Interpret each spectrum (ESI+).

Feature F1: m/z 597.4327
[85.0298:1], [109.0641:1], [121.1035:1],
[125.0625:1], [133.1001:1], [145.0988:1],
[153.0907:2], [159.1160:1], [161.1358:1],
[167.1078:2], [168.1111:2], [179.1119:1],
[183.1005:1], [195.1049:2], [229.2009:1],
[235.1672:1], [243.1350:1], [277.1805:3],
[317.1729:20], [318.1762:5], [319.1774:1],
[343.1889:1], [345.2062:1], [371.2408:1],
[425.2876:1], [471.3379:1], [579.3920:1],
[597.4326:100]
C32H62NaO8+; most likely C32H62O8 as [M+Na]+. No structure assigned. This ion alone may not settle the call. (p = 0.84). Retention time: 518 s.
Peak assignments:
- 597.4326 C32H62NaO8+ precursor
- 425.2876 C22H42NaO6+
- 277.1805 C17H25O3+
- 235.1672 C13H24NaO2+
- 183.1005 C10H15O3+
- 159.1160 C12H15+
- 153.0907 C9H13O2+
- 109.0641 C7H9O+

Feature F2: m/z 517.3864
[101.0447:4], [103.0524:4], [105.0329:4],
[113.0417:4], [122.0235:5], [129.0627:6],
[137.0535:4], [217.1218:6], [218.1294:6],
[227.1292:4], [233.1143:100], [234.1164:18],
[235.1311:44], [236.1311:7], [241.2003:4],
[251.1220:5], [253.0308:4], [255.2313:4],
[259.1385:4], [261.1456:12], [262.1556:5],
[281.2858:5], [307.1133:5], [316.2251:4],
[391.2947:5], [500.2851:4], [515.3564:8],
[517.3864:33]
C30H54NaO5+; most likely C30H54O5 as [M+Na]+. No structure assigned. This scan alone may not settle the call. (p = 0.82). Retention time: 525 s.
Peak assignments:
- 517.3864 C30H54NaO5+ precursor
- 281.2858 C19H37O+
- 261.1456 C14H22NaO3+
- 255.2313 C16H31O2+
- 235.1311 C12H20NaO3+
- 233.1143 C12H18NaO3+
- 227.1292 C12H19O4+
- 217.1218 C14H17O2+
- 105.0329 C7H5O+

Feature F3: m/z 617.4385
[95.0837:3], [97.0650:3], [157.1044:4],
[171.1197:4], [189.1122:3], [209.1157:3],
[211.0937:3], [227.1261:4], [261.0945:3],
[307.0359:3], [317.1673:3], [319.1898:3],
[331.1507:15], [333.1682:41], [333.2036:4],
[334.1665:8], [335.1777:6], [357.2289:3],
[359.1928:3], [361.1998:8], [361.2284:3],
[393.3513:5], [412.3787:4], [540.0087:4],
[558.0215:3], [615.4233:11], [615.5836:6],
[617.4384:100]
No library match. No formula scored well. Retention time: 526 s.

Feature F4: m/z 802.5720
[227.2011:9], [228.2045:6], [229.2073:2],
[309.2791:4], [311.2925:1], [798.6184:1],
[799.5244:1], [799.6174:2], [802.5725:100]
Tentative composition C42H82NaO12+. What was isolated is the M+1 isotope of that ion. Retention time: 529 s.

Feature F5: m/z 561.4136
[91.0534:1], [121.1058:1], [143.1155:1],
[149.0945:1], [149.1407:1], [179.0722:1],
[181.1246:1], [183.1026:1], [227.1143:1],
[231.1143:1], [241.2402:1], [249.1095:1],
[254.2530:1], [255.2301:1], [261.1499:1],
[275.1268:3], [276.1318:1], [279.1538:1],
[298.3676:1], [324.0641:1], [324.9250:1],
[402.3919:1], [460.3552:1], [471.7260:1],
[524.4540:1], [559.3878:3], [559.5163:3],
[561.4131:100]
Tentative composition C32H58NaO6+. This ion alone may not settle the call. Retention time: 534 s.

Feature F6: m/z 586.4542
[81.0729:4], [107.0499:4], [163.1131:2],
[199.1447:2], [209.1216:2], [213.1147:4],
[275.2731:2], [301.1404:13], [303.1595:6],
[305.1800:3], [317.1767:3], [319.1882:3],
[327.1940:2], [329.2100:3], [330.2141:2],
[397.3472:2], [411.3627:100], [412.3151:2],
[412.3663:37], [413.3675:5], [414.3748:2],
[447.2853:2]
Tentative composition C37H61O5+. What was isolated is the M+1 isotope of that ion. (p = 0.68). Retention time: 535 s.

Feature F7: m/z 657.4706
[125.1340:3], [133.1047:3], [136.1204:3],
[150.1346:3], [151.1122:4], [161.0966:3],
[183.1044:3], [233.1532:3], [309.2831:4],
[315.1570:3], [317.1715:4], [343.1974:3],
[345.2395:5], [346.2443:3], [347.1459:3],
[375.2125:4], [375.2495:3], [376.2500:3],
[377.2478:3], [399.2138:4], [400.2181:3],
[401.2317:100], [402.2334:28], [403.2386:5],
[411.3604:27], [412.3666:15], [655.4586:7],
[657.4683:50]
C38H66NaO7+; most likely C38H66O7 as [M+Na]+. No structure assigned. This scan alone may not settle the call. (p = 0.83). Retention time: 539 s.
Peak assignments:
- 657.4683 C38H66NaO7+ precursor
- 401.2317 C22H34NaO5+
- 399.2138 C22H32NaO5+
- 345.2395 C20H34NaO3+
- 151.1122 C10H15O+

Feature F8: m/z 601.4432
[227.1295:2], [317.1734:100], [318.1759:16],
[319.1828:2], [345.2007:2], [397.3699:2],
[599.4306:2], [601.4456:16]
Tentative composition C37H61O6+. This scan alone may not settle the call. (p = 0.73). Retention time: 540 s.
Peak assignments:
- 601.4456 C37H61O6+ precursor
- 317.1734 C19H25O4+

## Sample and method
Source: Homo sapiens
Acquired on: maXis
Sample: material: face skin swab; time: lab visit; clinical group: transplant recipients, chronic illness; method: reverse phase C18, ESI positive, maXis Impact HD; treatment: immunosuppressant therapy after organ transplant; side: Left; extract: methanol 100%
Data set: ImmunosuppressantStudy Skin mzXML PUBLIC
